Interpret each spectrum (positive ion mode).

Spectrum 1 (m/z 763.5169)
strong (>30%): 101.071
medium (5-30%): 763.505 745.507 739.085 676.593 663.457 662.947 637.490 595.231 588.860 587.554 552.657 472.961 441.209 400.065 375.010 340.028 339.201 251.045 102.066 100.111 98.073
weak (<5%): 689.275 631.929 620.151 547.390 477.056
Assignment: No confident formula. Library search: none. Retention 14.2 min.

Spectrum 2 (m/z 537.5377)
strong (>30%): 537.537 [C34H69N2O2+ (precursor)] 282.280 [C18H36NO+]
medium (5-30%): 310.313 299.306 [C18H39N2O+] 283.282 281.292 [C18H37N2+]
weak (<5%): 535.289 534.429 519.515 469.981 453.974 430.925 424.794 385.308 380.216 366.263 353.265 331.155 302.870 300.300 299.822 299.266 295.159 284.293 283.813 253.265 237.981 225.883 193.088 151.985 87.979
Assignment: Tentatively N-[2-(hexadecanoylamino)ethyl]hexadecanamide, CCCCCCCCCCCCCCCC(=O)NCCNC(=O)CCCCCCCCCCCCCCC or a related isomer (C34H68N2O2, [M+H]+). Retention 14.2 min.
Structure candidates for C34H68N2O2 [M+H]+, most likely first: N-[2-(hexadecanoylamino)ethyl]hexadecanamide, CCCCCCCCCCCCCCCC(=O)NCCNC(=O)CCCCCCCCCCCCCCC: 65%; not listed: 35%

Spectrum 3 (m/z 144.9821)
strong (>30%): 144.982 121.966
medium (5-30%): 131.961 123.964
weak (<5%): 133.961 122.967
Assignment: Likely inorganic or metal-containing ion. Retention 14.2 min.

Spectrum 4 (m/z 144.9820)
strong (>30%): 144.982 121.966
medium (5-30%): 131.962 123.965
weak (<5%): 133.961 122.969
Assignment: Likely inorganic or metal-containing ion. Retention 14.2 min.

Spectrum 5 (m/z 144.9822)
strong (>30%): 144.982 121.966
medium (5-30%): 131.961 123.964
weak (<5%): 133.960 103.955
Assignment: Likely inorganic or metal-containing ion. Retention 14.1 min.

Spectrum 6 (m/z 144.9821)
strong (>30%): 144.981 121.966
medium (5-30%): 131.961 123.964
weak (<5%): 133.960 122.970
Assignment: Likely inorganic or metal-containing ion. Retention 14.2 min.

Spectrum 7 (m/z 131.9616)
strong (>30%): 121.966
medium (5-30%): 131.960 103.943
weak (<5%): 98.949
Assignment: Likely inorganic or metal-containing ion. Retention 14.1 min.

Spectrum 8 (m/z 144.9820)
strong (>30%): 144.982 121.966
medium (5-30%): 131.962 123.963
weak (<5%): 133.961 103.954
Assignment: Likely inorganic or metal-containing ion. Retention 14.2 min.

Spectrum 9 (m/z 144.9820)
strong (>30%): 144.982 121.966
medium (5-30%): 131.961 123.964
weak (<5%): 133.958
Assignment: Likely inorganic or metal-containing ion. Retention 14.1 min.

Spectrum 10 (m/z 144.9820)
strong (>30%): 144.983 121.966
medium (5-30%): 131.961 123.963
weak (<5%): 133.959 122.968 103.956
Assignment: Likely inorganic or metal-containing ion. Retention 14.1 min.

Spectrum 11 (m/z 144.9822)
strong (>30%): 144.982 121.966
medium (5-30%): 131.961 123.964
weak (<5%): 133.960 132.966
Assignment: Likely inorganic or metal-containing ion. Retention 14.1 min.

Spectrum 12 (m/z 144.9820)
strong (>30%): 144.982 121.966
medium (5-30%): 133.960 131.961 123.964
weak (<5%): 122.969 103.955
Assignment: Likely inorganic or metal-containing ion. Retention 14.1 min.

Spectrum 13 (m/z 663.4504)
strong (>30%): 663.456 [C42H64O4P+ (precursor)] 551.325 [C34H48O4P+] 495.266 [C30H40O4P+]
medium (5-30%): 608.391 607.395 553.330 552.331 533.791 498.267 496.278 495.171 468.847 440.216 439.202 [C26H32O4P+] 383.141 [C22H24O4P+] 363.186 328.078 327.076 [C18H16O4P+] 293.213 278.882 185.893
weak (<5%): 649.307 551.275 446.937 388.904 384.145 384.113 361.241 323.079 [C19H16O3P+] 322.969 306.856 285.155 239.167 209.081 148.116 124.047
Assignment: Tentatively Tris(2,4-di-tert-butylphenyl)phosphate, CC(C)(C)c1ccc(OP(=O)(Oc2ccc(C(C)(C)C)cc2C(C)(C)C)Oc2ccc(C(C)(C)C)cc2C(C)(C)C)c(C(C)(C)C)c1 (C42H63O4P, [M+H]+). Retention 14.2 min.
Structure candidates for C42H63O4P [M+H]+, most likely first: Tris(2,4-di-tert-butylphenyl)phosphate, CC(C)(C)c1ccc(OP(=O)(Oc2ccc(C(C)(C)C)cc2C(C)(C)C)Oc2ccc(C(C)(C)C)cc2C(C)(C)C)c(C(C)(C)C)c1: 55%; tris(2,6-ditert-butylphenyl) phosphate, CC(C)(C)c1cccc(C(C)(C)C)c1OP(=O)(Oc1c(C(C)(C)C)cccc1C(C)(C)C)Oc1c(C(C)(C)C)cccc1C(C)(C)C: 5%; tris(2,5-ditert-butylphenyl) phosphate, CC(C)(C)c1ccc(C(C)(C)C)c(OP(=O)(Oc2cc(C(C)(C)C)ccc2C(C)(C)C)Oc2cc(C(C)(C)C)ccc2C(C)(C)C)c1: 3%; not listed: 37%

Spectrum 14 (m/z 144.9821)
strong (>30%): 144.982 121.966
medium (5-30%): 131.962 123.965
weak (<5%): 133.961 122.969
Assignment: Likely inorganic or metal-containing ion. Retention 14.1 min.

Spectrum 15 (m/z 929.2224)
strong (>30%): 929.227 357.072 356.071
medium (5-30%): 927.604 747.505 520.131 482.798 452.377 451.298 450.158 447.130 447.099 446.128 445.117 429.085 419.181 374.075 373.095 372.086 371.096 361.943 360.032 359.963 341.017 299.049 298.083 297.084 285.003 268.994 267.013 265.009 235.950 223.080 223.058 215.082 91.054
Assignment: Likely siloxane background ion. A better scan would help confirm this. Retention 14.1 min.

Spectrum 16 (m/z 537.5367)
strong (>30%): 537.534 [C34H69N2O2+ (precursor)] 282.280 [C18H36NO+]
medium (5-30%): 310.305 299.307 [C18H39N2O+] 283.281 281.295 [C18H37N2+]
weak (<5%): 519.522 494.004 471.107 467.231 466.970 451.230 381.802 300.312 299.257 284.287 282.863 282.236 281.215 280.741 255.249 254.248 195.029 80.950
Assignment: Tentatively N-[2-(hexadecanoylamino)ethyl]hexadecanamide, CCCCCCCCCCCCCCCC(=O)NCCNC(=O)CCCCCCCCCCCCCCC or a related isomer (C34H68N2O2, [M+H]+). Retention 14.2 min.
Structure candidates for C34H68N2O2 [M+H]+, most likely first: N-[2-(hexadecanoylamino)ethyl]hexadecanamide, CCCCCCCCCCCCCCCC(=O)NCCNC(=O)CCCCCCCCCCCCCCC: 67%; not listed: 33%

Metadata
Source: Citrus sinensis
Acquired on: maXis 4G
Extract: ethanol
Material: leaf
Strain: Valencia orange
Title: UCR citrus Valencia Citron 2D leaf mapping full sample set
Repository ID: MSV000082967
